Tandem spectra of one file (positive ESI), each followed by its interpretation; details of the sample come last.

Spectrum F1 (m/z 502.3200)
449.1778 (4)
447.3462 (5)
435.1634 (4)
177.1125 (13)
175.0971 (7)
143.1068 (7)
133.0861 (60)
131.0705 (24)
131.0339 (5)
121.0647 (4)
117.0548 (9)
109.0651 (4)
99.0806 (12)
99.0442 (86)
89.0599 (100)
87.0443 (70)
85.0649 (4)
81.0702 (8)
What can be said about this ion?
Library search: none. Formula candidates: C26H48NO6S+ (92% of fragment height). Small ions: 133.0861 C6H13O3+, 131.0705 C6H11O3+, 117.0548 C5H9O3+, 99.0806 C6H11O+, 99.0442 C5H7O2+, 89.0599 C4H9O2+, 87.0443 C4H7O2+, 81.0702 C6H9+. Commonly read as 133.0861 (polyethylene glycol unit), 89.0599 (polyethylene glycol unit), though other structures fit. It comes off at 7.0 min.

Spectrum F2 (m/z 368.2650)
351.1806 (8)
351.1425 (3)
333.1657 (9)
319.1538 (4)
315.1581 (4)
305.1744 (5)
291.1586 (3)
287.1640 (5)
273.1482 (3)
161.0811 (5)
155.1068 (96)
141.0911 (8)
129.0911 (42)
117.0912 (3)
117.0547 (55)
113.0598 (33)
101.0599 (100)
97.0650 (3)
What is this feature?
C17H38NO7+; most likely C17H34O7 as [M+NH4]+. No structure assigned. This scan alone may not settle the call. Confidence 0.88. It comes off at 7.2 min.

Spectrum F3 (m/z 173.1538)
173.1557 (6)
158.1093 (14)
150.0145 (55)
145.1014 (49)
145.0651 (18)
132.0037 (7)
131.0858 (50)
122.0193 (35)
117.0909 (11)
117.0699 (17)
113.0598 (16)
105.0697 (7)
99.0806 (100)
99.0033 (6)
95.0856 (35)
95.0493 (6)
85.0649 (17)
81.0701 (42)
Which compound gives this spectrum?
Main product ions: 99.0806 C6H11O+, 95.0856 C7H11+, 81.0701 C6H9+. C10H21O2+; most likely C10H20O2 as [M+H]+. No structure assigned. It comes off at 6.9 min.

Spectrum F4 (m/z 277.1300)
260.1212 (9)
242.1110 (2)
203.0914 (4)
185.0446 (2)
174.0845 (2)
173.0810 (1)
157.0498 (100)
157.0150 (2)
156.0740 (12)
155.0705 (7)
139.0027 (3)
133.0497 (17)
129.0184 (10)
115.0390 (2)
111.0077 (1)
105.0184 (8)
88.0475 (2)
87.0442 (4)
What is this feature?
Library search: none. No formula scored well. Small ions: 157.0498 C7H9O4+, 155.0705 C8H11O3+, 133.0497 C5H9O4+, 129.0184 C5H5O4+, 105.0184 C3H5O4+. It comes off at 6.8 min.

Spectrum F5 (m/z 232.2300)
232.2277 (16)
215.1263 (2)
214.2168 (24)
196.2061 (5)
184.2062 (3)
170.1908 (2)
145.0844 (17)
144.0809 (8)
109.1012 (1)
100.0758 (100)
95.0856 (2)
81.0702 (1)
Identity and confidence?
Fragment formulas: 214.2168 C13H28NO+, 196.2061 C13H26N+, 100.0758 C5H10NO+. C13H30NO2+; most likely C13H29NO2 as [M+H]+. No structure assigned. Confidence 0.74. It comes off at 7.1 min.

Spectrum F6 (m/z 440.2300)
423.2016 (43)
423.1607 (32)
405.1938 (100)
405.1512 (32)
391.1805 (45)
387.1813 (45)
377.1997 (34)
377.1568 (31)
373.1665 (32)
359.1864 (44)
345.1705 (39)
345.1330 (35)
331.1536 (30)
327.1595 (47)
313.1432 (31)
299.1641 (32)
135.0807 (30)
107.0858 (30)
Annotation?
Main product ions: 387.1813 C22H27O6+, 359.1864 C21H27O5+, 327.1595 C20H23O4+. C22H34NO8+; most likely C22H30O8 as [M+NH4]+. No structure assigned. Confidence 0.95. It comes off at 7.1 min.

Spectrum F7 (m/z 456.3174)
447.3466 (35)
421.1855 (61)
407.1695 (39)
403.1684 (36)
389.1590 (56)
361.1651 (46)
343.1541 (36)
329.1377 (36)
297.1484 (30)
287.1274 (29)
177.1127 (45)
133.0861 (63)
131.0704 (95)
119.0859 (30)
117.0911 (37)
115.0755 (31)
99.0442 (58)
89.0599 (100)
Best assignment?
C21H46NO9+; most likely C21H42O9 as [M+NH4]+. No structure assigned. Likely class: Organooxygen compounds. This scan alone may not settle the call. Confidence 0.92. It comes off at 7.1 min.
Possible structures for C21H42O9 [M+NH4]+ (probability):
- CC(O)COC(C)COC(C)COC(C)COC(C)COC(C)COC(C)C(=O)O (in silico) 0.17
- CC(O)COC(C)COC(C)COC(C)COC(C)COC(C)COCCC(=O)O 0.07
- none of these 0.76

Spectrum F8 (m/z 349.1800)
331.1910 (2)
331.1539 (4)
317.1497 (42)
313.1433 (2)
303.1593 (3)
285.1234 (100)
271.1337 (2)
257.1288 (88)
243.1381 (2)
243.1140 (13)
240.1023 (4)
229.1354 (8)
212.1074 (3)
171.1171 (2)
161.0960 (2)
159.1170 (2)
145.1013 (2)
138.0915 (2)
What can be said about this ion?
Likely metal adduct ion. Confidence 0.55. It comes off at 7.0 min.

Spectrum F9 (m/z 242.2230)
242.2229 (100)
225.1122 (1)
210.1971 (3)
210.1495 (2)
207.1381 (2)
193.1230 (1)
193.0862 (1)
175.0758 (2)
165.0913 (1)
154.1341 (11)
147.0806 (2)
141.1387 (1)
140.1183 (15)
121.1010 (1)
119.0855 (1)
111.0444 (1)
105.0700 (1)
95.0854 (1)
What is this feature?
C13H28N3O+; most likely C13H27N3O as [M+H]+. No structure assigned. Confidence 0.82. It comes off at 6.8 min.

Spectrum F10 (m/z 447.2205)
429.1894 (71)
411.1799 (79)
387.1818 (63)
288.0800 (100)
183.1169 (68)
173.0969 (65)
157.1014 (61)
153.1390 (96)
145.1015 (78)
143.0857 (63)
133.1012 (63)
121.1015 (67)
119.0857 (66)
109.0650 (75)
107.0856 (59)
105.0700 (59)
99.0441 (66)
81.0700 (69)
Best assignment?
C19H36NaO10+; most likely C19H36O10 as [M+Na]+. No structure assigned. Another ion of the same compound would help confirm this. Confidence 0.92. It comes off at 6.8 min.

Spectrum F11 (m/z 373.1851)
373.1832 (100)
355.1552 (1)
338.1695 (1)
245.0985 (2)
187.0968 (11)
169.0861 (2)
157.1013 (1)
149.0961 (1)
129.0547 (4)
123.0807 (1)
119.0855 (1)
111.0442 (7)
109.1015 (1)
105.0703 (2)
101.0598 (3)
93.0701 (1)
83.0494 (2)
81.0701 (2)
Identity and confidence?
Possibly a dimer of the ion at 187.0968. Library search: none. Formula candidates: C18H29O8+ (87% of fragment height). Small ions: 157.1013 C12H13+, 129.0547 C6H9O3+, 111.0442 C6H7O2+, 105.0703 C8H9+, 101.0598 C5H9O2+, 93.0701 C7H9+, 83.0494 C5H7O+, 81.0701 C6H9+. It comes off at 6.8 min.

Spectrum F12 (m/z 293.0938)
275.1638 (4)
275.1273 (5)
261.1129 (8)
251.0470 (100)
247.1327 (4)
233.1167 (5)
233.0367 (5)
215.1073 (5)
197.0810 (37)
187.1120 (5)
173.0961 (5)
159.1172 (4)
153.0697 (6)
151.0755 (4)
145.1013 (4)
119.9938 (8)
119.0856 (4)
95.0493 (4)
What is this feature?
Likely calcium adduct ion: CaC13H19NO4+. Confidence 0.55. It comes off at 7.0 min.

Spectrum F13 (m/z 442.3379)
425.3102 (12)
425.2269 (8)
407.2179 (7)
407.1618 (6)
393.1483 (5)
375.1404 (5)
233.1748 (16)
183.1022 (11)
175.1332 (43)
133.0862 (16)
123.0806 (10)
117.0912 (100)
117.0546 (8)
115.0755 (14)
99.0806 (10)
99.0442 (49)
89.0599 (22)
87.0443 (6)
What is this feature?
[M+NH4]+ of C21H44O8; a weak lead is PPG (7), CC(O)COC(C)COC(C)COC(C)COC(C)COC(C)COC(C)CO or something close to it. Confidence 0.56. It comes off at 7.1 min.
Possible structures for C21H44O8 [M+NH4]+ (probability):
- PPG (7), CC(O)COC(C)COC(C)COC(C)COC(C)COC(C)COC(C)CO 0.08
- OCCCOCCCOCCCOCCCOCCCOCCCOCCCO 0.03
- none of these 0.89

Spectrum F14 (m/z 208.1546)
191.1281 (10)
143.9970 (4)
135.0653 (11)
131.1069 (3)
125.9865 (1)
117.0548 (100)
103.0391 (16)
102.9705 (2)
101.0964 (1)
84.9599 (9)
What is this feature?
C9H22NO4+; most likely C9H18O4 as [M+NH4]+. No structure assigned. Much of the strong signal is not assigned to this ion. It comes off at 6.9 min.

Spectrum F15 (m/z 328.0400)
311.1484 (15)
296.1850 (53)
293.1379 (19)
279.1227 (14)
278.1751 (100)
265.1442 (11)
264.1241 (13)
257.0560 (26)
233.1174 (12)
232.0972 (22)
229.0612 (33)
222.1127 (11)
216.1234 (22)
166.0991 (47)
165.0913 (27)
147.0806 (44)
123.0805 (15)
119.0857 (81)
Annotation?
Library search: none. No formula scored well. Small ions: 123.0805 C8H11O+, 119.0857 C9H11+. It comes off at 6.9 min.

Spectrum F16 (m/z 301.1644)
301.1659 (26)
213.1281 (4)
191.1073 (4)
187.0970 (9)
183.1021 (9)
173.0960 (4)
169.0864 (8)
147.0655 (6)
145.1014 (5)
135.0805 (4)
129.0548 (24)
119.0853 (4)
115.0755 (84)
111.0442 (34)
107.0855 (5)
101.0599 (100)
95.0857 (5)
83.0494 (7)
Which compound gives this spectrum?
Ion formula probably C15H25O6+. Another ion of the same compound would help confirm this. Confidence 0.88. It comes off at 7.0 min.

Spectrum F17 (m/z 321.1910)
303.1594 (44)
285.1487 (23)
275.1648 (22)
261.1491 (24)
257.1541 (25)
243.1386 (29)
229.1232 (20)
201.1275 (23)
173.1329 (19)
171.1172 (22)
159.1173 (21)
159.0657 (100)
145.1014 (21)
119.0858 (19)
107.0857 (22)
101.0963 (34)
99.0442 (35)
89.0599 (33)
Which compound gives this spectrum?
C15H29O7+; most likely C15H28O7 as [M+H]+. No structure assigned. This scan alone may not settle the call. Confidence 0.92. It comes off at 7.1 min.

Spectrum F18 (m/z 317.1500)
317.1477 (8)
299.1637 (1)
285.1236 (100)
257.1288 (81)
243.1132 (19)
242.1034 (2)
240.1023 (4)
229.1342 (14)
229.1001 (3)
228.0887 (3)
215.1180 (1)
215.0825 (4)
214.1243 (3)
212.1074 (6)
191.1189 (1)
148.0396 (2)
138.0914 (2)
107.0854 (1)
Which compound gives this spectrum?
C17H21N2O4+; most likely C17H20N2O4 as [M+H]+. No structure assigned. Confidence 0.84. It comes off at 7.0 min.

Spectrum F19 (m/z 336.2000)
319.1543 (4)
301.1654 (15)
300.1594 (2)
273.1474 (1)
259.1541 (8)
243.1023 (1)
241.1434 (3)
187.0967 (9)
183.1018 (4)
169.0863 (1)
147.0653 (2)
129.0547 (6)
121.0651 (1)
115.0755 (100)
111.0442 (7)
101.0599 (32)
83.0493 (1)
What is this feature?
Ion formula probably C13H31NNaO7+. Another ion of the same compound would help confirm this. Confidence 0.74. It comes off at 7.1 min.

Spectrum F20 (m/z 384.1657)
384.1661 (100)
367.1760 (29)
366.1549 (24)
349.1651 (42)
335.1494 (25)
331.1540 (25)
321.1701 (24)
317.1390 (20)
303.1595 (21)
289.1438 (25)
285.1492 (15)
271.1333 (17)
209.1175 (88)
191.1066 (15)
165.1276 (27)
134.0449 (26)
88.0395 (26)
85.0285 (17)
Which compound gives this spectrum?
Ion formula probably C18H26NO8+. Confidence 0.81. It comes off at 6.9 min.

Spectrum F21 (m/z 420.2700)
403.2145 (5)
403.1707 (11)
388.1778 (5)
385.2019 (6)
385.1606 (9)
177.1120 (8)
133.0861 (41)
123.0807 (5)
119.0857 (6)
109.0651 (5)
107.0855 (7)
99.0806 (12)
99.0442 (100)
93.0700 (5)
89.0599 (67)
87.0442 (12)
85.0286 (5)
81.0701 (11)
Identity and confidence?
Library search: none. No formula scored well. Small ions: 133.0861 C6H13O3+, 119.0857 C9H11+, 107.0855 C8H11+, 99.0806 C6H11O+, 99.0442 C5H7O2+, 89.0599 C4H9O2+, 87.0442 C4H7O2+, 81.0701 C6H9+. Commonly read as 133.0861 (polyethylene glycol unit), 89.0599 (polyethylene glycol unit), though other structures fit. It comes off at 7.1 min.

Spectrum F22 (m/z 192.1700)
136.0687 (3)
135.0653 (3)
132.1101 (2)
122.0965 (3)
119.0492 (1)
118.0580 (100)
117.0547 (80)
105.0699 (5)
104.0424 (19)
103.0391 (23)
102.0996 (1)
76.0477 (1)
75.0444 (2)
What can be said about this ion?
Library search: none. No formula scored well. It comes off at 6.9 min.

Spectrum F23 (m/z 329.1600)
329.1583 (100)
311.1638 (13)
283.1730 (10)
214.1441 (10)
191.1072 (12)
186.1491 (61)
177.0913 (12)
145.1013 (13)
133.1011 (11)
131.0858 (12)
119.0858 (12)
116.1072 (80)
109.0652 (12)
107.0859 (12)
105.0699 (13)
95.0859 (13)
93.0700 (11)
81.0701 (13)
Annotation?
Ion formula probably C16H25O7+. Another ion of the same compound would help confirm this. Confidence 0.88. It comes off at 7.1 min.

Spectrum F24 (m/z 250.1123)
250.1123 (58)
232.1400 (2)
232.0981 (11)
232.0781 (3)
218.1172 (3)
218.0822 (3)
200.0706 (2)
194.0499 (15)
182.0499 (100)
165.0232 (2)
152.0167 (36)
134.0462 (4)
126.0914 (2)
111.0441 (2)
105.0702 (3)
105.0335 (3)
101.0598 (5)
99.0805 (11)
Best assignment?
Tentatively N-(3-methylbut-2-enyl)-2-methylsulfanyl-7H-purin-6-amine, CSc1nc(NCC=C(C)C)c2[nH]cnc2n1 (C11H15N5S, [M+H]+). This scan alone may not settle the call. Confidence 0.53. It comes off at 7.2 min.
Possible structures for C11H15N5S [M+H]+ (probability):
- N-(3-methylbut-2-enyl)-2-methylsulfanyl-7H-purin-6-amine, CSc1nc(NCC=C(C)C)c2[nH]cnc2n1 0.53
- none of these 0.47

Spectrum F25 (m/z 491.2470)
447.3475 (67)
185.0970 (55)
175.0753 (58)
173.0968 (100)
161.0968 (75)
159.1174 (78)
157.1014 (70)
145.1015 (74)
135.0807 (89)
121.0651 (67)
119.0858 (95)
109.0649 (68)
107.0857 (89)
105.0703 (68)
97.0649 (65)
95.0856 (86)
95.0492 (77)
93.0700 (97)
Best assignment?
C21H40NaO11+; most likely C21H40O11 as [M+Na]+. No structure assigned. Another ion of the same compound would help confirm this. Confidence 0.81. It comes off at 7.0 min.

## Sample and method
Source given for the study: environmental samples
Mass spectrometer: Q Exactive
This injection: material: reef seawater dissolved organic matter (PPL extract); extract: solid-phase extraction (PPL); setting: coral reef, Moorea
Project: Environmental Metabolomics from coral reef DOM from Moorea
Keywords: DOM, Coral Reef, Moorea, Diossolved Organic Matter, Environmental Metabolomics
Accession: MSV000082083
